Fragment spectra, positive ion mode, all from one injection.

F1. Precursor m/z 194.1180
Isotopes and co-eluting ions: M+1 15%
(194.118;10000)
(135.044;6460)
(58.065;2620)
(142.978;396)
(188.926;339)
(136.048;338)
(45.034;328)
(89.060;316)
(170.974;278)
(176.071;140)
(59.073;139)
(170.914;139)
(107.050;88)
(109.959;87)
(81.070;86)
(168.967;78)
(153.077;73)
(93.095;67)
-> Tentatively (4-carboxyphenyl)methyl-trimethylazanium, C[N+](C)(C)Cc1ccc(C(=O)O)cc1 (C11H16NO2, [M]+). (p = 0.56). Observed at 2.9 min. Energy setting: 30.
Ranked candidates for C11H16NO2 [M]+: (4-carboxyphenyl)methyl-trimethylazanium, C[N+](C)(C)Cc1ccc(C(=O)O)cc1 0.56 | (3-carboxyphenyl)methyl-trimethylazanium, C[N+](C)(C)Cc1cccc(C(=O)O)c1 0.06 | something else 0.38
Annotated peaks: 194.118 precursor | 135.044 C8H7O2+ (C3H9N lost) | 58.065 C3H8N+ | 45.034 C2H5O+

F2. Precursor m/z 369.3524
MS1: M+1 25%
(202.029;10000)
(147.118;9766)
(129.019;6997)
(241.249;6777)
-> Best ion formula, uncertain: C27H45+. This scan alone may not settle the call. Some main peaks are unassigned, so the spectrum may be mixed. Observed at 2.9 min. Energy setting: 30.

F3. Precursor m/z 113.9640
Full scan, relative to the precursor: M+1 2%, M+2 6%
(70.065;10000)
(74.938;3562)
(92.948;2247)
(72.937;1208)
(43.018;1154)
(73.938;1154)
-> Likely inorganic or metal-containing ion. (p = 0.80). Observed at 2.9 min. Energy setting: 30.

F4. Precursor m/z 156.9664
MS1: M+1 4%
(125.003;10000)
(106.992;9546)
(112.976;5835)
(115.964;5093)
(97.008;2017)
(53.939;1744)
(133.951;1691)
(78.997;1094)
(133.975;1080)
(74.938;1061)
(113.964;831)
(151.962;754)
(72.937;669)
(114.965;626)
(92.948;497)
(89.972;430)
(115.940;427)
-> Likely inorganic or metal-containing ion. (p = 0.80). Observed at 2.9 min. Energy setting: 30.

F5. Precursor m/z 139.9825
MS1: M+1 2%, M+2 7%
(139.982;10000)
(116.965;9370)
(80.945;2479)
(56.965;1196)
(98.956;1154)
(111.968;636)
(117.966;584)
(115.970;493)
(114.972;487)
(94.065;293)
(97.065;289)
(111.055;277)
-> Likely inorganic or metal-containing ion. (p = 0.80). Observed at 2.9 min. Energy setting: 30.

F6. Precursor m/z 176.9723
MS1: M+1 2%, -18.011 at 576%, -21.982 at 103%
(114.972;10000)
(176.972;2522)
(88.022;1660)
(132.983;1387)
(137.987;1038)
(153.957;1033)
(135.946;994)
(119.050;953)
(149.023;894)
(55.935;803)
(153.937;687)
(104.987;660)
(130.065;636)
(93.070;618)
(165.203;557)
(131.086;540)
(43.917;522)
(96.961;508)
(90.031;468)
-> Likely inorganic or metal-containing ion. (p = 0.80). Observed at 2.9 min. Energy setting: 30.

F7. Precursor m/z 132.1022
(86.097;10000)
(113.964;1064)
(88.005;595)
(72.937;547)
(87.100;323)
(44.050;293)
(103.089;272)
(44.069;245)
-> Tentatively Leucine, CC(C)CC(N)C(=O)O or a related isomer (C6H13NO2, [M+H]+). Likely class: Carboxylic acids and derivatives. (p = 0.61) The spectrum may be mixed. Observed at 2.9 min. Energy setting: 30.
Ranked candidates for C6H13NO2 [M+H]+: Leucine, CC(C)CC(N)C(=O)O 0.61 | Isoleucine, CCC(C)C(N)C(=O)O 0.07 | something else 0.32
Annotated peaks: 86.097 C5H12N+ (CH2O2 lost)

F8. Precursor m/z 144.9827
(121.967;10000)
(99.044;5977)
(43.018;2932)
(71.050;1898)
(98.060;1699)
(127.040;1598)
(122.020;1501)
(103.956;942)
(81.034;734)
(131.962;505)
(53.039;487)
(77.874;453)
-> Likely inorganic or metal-containing ion. (p = 0.80) The spectrum may be mixed. Observed at 2.9 min. Energy setting: 30.

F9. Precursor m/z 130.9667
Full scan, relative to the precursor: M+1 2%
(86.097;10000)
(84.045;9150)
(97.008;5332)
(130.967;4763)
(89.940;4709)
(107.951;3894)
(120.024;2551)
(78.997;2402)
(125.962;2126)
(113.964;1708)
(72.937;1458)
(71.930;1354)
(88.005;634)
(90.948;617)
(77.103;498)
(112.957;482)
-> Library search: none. Formula: undetermined. Observed at 2.9 min. Energy setting: 30.

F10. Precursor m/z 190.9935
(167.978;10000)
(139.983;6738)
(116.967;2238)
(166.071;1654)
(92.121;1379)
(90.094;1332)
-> Likely inorganic or metal-containing ion. (p = 0.80). Observed at 2.9 min. Energy setting: 30.

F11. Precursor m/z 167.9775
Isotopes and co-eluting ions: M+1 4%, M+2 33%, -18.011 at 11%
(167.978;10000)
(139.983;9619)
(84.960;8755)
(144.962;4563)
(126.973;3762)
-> Likely inorganic or metal-containing ion. (p = 0.80). Observed at 2.9 min. Energy setting: 30.

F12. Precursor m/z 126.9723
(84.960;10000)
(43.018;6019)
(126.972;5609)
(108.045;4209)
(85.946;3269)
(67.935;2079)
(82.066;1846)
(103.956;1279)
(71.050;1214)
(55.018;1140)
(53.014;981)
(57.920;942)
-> Likely inorganic or metal-containing ion. (p = 0.80) The spectrum may be mixed. Observed at 2.9 min. Energy setting: 30.

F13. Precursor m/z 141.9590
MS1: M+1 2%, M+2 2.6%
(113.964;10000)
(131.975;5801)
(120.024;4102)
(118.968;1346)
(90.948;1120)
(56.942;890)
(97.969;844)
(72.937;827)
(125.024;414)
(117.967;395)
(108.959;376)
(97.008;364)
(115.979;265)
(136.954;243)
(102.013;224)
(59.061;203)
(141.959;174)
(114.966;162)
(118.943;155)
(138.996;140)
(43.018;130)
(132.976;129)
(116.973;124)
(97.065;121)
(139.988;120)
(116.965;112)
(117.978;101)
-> Likely inorganic or metal-containing ion. (p = 0.80). Observed at 2.9 min. Energy setting: 30.

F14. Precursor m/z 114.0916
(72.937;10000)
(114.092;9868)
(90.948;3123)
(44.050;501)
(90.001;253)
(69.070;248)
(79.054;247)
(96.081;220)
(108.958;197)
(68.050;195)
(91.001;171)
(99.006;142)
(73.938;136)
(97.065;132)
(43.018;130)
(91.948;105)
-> Best ion formula, uncertain: C6H12NO+. The spectrum may be mixed. Observed at 2.9 min. Energy setting: 30.

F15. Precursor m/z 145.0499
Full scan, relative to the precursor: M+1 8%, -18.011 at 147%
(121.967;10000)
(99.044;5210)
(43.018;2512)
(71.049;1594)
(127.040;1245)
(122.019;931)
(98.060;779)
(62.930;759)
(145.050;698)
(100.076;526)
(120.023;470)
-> Ion formula C6H9O4+; adduct and structure open. (p = 0.99). Observed at 2.9 min. Energy setting: 30.
Annotated peaks: 145.050 precursor | 127.040 C6H7O3+ (H2O lost) | 99.044 C5H7O2+ (CH2O2 lost) | 71.049 C4H7O+ (C2H2O3 lost) | 43.018 C2H3O+

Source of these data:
Mass spectrometer: Thermo Orbitrap Exploris 120
Treatment: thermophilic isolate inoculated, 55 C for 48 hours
Strain: isolate GR1
Method: positive ion mode
Group: thermophile
Material: sterilized milk culture
Sample: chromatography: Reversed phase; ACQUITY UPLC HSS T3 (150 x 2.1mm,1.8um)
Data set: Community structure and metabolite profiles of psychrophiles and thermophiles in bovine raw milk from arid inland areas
